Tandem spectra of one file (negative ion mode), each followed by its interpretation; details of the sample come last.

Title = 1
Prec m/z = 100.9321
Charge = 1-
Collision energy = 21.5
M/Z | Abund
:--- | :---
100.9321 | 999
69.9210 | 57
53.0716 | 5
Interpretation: Likely inorganic or metal-containing ion. A better scan would help confirm this. Eluted at 24.5 min.

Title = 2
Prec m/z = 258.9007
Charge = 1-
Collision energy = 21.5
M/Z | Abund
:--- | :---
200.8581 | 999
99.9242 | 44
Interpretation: Likely inorganic or metal-containing ion. A better scan would help confirm this. Eluted at 24.5 min.

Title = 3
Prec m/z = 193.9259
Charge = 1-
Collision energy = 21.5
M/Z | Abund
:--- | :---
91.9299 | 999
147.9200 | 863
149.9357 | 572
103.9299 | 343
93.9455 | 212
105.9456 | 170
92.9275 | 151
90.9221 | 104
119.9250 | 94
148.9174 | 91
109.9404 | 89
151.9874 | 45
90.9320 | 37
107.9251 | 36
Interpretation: Likely inorganic or metal-containing ion. Eluted at 24.6 min.

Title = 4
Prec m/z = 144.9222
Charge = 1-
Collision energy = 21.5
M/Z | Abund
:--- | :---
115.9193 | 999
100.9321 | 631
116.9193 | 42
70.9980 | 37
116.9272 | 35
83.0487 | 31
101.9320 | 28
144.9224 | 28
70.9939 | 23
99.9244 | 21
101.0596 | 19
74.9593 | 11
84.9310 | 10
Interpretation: Likely inorganic or metal-containing ion. Eluted at 24.6 min.

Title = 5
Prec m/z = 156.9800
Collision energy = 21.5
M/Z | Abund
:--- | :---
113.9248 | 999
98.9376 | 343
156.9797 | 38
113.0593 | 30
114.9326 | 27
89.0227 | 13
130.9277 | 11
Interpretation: Likely inorganic or metal-containing ion. Eluted at 24.6 min.

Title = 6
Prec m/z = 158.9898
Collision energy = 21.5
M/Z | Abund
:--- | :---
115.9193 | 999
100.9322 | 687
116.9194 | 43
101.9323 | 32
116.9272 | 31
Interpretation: Likely inorganic or metal-containing ion. The spectrum may be mixed. Eluted at 24.6 min.

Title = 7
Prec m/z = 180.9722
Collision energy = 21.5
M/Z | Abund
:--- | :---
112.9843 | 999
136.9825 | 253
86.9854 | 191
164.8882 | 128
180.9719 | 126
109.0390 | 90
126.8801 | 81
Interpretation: Likely inorganic or metal-containing ion. Eluted at 24.6 min.

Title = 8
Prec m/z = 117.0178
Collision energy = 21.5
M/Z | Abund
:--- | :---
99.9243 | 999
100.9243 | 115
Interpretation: Likely inorganic or metal-containing ion. A better scan would help confirm this. The spectrum may be mixed. Eluted at 24.6 min.

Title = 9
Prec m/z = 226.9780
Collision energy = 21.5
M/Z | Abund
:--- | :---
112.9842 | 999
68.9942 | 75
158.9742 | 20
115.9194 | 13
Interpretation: Likely inorganic or metal-containing ion. A better scan would help confirm this. Eluted at 24.6 min.

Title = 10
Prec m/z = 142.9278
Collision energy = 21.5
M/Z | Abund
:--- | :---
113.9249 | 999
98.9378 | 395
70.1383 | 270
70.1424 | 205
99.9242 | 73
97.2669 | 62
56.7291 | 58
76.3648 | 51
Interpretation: Likely inorganic or metal-containing ion. Eluted at 24.6 min.

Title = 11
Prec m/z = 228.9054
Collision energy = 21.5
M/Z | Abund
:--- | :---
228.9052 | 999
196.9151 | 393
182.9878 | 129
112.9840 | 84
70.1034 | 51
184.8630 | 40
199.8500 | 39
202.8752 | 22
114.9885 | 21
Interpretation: Likely inorganic or metal-containing ion. Eluted at 24.6 min.

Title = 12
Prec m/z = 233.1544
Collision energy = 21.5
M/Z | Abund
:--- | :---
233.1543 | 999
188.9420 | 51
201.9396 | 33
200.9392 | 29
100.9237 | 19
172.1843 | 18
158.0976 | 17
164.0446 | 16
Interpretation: Likely inorganic or metal-containing ion. A better scan would help confirm this. Eluted at 24.6 min.

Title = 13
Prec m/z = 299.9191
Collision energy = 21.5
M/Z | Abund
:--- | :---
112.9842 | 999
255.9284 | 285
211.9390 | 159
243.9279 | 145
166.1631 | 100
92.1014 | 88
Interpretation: Likely inorganic or metal-containing ion. Eluted at 24.6 min.

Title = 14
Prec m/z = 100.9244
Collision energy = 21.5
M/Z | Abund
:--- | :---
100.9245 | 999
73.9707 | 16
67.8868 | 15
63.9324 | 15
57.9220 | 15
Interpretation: Likely inorganic or metal-containing ion. The spectrum may be mixed. Eluted at 24.6 min.

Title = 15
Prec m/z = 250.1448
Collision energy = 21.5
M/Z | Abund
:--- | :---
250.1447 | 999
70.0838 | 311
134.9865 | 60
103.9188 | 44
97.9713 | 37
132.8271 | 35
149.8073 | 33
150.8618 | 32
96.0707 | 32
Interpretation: Likely inorganic or metal-containing ion. A better scan would help confirm this. Eluted at 24.6 min.

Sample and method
Sample origin: Solanum lycopersicum
MS platform: Thermo Q Exactive Plus Orbitrap
Study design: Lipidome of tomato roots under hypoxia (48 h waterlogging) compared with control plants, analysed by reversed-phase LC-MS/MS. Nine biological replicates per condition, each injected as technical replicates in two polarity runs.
This injection: material: roots; extract: isopropanol/chloroform/methanol lipid extraction; treatment: control (no waterlogging); strain: Moneymaker; method: C30 reversed phase, negative mode
Study: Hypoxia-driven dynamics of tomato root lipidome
